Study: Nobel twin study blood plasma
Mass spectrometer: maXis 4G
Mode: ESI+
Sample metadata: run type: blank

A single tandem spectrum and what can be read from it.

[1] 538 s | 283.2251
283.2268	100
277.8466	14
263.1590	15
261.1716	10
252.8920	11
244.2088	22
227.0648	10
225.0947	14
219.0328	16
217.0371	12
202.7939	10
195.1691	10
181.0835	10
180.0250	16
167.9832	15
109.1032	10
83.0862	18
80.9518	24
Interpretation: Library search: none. No formula scored well.
